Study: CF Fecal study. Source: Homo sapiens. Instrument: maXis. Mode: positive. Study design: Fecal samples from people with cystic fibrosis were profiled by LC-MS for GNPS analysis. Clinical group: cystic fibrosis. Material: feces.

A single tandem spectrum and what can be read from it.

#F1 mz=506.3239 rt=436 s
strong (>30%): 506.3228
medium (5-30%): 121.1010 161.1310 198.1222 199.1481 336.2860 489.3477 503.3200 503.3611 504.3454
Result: Ion formula C30H45NNaO4+; adduct and structure open. Another ion of the same compound would help confirm this.
